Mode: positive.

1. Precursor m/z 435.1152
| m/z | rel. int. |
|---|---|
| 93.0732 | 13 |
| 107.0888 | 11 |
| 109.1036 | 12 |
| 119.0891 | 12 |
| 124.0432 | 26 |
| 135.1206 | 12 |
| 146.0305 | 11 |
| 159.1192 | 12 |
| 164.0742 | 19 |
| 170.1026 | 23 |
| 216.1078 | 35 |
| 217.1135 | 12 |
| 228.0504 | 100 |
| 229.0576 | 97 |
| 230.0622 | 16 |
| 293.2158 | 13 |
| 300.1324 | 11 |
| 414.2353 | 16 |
Unknown. Retention 4.7 min.

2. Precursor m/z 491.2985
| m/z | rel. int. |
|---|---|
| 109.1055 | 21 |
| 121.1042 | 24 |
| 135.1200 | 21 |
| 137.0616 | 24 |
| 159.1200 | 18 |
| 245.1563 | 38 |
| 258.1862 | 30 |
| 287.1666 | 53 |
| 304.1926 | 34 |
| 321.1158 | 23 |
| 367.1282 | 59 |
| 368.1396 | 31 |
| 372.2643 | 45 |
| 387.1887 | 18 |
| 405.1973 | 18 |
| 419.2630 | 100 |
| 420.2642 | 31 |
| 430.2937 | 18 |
Unknown. Retention 4.7 min.

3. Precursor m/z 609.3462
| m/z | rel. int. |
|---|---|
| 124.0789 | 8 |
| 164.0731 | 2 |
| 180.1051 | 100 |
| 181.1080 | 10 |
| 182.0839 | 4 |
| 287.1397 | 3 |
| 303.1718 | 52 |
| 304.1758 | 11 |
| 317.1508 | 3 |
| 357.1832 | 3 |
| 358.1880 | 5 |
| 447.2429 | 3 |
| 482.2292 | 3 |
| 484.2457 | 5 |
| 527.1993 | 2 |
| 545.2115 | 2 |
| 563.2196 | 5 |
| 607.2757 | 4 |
Best ion formula, uncertain: C40H46N2NaO2+. This ion alone may not settle the call. Some main peaks are unassigned, so the spectrum may be mixed. Retention 4.7 min.

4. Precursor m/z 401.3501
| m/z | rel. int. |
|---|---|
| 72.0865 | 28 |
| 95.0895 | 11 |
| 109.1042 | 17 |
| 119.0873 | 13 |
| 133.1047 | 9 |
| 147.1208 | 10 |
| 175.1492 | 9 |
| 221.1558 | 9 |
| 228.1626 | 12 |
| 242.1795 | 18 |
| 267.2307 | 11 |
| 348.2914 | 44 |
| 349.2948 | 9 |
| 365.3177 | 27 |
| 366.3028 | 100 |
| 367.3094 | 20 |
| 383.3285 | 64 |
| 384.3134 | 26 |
By mass alone: 119.0873 C9H11+. Retention 4.7 min.

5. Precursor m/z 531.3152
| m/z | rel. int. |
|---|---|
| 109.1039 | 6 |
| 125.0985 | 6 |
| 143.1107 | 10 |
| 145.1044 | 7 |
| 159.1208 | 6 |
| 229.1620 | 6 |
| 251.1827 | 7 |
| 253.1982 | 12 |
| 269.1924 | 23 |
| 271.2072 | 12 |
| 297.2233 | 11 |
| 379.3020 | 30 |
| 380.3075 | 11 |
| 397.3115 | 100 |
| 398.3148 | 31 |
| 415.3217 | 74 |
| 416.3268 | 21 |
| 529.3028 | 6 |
Best ion formula, uncertain: C27H48O8P+. This scan alone may not settle the call. Retention 4.7 min.

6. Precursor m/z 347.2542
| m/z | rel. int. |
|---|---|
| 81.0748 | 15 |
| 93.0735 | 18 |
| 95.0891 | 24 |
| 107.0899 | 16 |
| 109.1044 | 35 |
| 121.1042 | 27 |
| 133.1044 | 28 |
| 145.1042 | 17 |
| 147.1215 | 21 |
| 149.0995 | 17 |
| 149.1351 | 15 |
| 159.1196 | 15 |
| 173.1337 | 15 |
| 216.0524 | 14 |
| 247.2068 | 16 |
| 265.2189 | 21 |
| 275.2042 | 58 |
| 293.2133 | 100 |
By mass alone: 173.1337 C13H17+. Retention 4.8 min.

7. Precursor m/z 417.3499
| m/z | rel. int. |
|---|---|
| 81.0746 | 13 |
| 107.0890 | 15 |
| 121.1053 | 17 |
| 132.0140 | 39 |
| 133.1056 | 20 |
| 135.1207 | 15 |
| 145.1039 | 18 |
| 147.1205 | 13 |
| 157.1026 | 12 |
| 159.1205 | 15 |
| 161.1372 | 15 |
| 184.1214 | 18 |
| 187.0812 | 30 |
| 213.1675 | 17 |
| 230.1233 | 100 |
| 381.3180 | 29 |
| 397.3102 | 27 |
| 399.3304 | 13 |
By mass alone: 157.1026 C12H13+. Retention 5.0 min.

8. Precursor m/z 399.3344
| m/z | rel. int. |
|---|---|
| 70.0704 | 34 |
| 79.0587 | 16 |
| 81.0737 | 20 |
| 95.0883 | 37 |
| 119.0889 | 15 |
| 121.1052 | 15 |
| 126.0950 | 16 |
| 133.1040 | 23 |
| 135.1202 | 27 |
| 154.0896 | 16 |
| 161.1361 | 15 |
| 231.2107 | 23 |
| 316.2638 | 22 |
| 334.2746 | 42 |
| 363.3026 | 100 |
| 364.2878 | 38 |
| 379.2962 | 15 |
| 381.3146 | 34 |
Unknown. Retention 5.0 min.

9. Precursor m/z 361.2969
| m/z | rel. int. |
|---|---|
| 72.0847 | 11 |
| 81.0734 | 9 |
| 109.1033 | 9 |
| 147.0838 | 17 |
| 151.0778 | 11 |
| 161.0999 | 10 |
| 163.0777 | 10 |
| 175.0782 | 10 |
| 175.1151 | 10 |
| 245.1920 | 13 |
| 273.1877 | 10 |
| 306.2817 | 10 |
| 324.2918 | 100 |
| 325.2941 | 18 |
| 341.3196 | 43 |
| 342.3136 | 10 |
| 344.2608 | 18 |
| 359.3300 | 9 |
By mass alone: 109.1033 C8H13+. Retention 5.1 min.

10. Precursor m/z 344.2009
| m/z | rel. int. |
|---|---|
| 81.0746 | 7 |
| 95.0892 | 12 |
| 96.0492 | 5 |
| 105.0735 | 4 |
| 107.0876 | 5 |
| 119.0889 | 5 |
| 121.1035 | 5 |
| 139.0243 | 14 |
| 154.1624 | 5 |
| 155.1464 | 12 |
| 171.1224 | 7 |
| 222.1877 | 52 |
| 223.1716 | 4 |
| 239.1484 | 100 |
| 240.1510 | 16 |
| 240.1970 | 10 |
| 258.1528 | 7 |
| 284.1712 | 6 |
By mass alone: 107.0876 C8H11+. Formula candidates: C16H30N3O3S+ 0.13. Retention 5.3 min.

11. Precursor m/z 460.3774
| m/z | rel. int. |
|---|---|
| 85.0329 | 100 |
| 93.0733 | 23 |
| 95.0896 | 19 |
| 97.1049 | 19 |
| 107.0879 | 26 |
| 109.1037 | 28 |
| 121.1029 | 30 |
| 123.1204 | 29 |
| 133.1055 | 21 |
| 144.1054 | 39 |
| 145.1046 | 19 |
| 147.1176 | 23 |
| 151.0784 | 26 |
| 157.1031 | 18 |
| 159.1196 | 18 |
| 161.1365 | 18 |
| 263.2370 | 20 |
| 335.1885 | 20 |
By mass alone: 157.1031 C12H13+, 147.1176 C11H15+, 121.1029 C9H13+. Retention 5.3 min.

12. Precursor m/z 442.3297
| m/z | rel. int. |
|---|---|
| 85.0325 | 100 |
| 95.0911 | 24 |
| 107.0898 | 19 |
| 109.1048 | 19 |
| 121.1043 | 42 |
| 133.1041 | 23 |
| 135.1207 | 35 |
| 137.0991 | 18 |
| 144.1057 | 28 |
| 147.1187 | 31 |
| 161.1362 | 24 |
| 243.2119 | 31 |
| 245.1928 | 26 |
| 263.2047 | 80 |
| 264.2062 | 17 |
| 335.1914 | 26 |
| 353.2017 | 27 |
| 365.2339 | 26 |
By mass alone: 147.1187 C11H15+. Retention 5.4 min.

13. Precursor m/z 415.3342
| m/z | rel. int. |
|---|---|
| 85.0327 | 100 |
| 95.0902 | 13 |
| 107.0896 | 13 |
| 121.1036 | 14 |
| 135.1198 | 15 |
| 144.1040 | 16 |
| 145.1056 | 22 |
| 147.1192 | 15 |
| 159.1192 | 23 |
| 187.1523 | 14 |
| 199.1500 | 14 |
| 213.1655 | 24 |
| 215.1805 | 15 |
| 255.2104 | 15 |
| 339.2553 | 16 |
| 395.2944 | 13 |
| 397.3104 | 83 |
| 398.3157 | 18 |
By mass alone: 144.1040 C7H14NO2+. Retention 5.5 min.

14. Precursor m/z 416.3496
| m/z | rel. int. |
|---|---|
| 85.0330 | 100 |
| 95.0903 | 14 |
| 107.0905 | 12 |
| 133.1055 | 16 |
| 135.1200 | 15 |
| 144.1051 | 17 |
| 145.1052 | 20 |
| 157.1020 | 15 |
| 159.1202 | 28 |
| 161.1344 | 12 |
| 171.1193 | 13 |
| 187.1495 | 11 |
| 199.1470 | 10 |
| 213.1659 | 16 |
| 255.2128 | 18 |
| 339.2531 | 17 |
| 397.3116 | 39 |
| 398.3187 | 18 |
By mass alone: 161.1344 C12H17+. Retention 5.5 min.

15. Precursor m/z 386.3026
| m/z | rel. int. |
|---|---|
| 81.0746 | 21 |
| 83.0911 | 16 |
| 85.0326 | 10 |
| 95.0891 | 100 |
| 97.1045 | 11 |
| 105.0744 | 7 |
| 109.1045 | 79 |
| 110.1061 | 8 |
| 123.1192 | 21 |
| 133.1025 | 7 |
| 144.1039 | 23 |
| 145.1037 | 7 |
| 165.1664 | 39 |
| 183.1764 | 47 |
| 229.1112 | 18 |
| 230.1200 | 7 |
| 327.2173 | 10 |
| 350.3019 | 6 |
By mass alone: 144.1039 C7H14NO2+, 133.1025 C10H13+. Retention 5.5 min.

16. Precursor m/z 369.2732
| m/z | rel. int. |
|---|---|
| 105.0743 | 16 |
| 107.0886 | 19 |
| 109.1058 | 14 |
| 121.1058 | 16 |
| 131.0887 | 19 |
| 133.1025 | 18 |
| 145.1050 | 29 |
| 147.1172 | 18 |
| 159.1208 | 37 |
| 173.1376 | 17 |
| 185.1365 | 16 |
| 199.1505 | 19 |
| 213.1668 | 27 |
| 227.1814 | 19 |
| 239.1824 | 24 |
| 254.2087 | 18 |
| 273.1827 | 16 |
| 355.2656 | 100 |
By mass alone: 133.1025 C10H13+. Retention 5.5 min.

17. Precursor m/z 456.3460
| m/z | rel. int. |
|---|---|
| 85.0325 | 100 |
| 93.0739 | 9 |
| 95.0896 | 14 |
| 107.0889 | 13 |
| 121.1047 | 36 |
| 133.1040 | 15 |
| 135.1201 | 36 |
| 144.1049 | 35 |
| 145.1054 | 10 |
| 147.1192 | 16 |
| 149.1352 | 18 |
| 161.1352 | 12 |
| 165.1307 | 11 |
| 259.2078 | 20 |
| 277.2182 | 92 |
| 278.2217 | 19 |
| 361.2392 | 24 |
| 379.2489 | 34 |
Unknown. Retention 5.6 min.

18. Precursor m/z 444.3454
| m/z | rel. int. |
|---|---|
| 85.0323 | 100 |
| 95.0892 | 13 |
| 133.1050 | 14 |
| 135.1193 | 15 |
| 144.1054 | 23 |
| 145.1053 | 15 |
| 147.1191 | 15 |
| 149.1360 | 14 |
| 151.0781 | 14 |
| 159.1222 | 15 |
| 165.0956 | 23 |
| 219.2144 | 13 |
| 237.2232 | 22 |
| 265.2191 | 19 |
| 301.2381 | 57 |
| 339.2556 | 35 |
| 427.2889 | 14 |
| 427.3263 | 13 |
Unassigned. Retention 5.6 min.

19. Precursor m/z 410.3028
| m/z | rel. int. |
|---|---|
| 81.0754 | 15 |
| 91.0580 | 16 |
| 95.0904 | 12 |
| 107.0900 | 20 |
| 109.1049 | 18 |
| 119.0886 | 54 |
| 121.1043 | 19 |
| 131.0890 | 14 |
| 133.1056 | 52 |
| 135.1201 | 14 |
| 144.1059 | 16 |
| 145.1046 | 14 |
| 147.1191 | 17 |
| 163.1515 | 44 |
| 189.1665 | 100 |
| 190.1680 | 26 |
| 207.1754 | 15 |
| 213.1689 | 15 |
Unknown. Retention 5.7 min.

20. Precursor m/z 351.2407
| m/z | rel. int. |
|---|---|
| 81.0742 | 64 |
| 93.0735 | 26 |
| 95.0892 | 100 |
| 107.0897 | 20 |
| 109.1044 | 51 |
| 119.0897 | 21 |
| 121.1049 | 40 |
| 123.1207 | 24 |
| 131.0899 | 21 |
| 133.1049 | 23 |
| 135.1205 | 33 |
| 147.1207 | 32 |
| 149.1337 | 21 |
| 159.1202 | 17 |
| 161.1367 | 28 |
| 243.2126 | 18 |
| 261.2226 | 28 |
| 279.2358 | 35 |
By mass alone: 149.1337 C11H17+. Retention 5.7 min.

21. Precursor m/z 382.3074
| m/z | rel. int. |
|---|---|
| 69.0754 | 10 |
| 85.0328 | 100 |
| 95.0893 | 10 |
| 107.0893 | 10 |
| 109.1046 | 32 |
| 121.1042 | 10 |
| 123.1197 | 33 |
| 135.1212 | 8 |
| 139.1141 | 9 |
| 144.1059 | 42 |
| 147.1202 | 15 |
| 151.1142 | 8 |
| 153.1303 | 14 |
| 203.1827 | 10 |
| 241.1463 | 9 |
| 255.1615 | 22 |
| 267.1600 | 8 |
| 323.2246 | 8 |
By mass alone: 151.1142 C10H15O+, 139.1141 C9H15O+. Retention 5.7 min.

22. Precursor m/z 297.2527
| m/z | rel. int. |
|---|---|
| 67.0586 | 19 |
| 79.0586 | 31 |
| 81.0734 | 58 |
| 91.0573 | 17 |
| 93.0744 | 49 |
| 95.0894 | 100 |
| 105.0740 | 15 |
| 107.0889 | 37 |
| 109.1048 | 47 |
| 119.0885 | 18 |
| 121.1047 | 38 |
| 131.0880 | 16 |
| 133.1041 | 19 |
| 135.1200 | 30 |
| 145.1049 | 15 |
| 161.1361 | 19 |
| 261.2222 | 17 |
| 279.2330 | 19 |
Unknown. Retention 5.8 min.

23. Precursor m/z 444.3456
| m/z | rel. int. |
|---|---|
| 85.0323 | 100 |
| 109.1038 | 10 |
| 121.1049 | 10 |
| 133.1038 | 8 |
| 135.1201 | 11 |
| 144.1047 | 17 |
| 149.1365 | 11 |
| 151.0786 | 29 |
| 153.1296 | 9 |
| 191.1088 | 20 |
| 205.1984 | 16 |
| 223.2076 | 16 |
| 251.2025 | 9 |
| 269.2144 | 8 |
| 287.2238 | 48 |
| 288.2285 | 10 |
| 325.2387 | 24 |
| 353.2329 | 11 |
By mass alone: 153.1296 C10H17O+. Retention 6.0 min.

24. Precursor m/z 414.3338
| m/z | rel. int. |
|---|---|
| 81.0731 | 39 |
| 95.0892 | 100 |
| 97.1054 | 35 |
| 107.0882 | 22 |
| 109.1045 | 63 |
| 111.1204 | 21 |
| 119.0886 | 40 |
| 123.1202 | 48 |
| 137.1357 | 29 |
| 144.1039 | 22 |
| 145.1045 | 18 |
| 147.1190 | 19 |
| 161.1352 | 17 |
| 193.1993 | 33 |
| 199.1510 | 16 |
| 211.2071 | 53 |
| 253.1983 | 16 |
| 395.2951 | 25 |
By mass alone: 144.1039 C7H14NO2+. Retention 6.1 min.

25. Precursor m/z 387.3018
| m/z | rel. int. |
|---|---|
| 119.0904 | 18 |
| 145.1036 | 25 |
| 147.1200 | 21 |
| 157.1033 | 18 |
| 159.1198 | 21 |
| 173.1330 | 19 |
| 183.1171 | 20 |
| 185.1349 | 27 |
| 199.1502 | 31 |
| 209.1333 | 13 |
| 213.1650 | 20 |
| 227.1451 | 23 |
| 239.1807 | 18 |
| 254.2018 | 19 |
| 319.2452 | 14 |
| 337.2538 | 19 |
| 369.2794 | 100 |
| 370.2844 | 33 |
Unknown. Retention 6.1 min.

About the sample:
Organism: Mus musculus
MS platform: impact
Study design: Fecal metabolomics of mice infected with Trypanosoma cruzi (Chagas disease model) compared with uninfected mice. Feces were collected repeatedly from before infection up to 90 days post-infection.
Latitude and longitude as deposited: 32.84 N, 117.26 W
Health: healthy
Treatment: uninfected control
Infection phase: post
Extract: 50% methanol
Time: day 3 post-infection
Method: LC-MS C18 positive ESI, maXis Impact
Material: feces
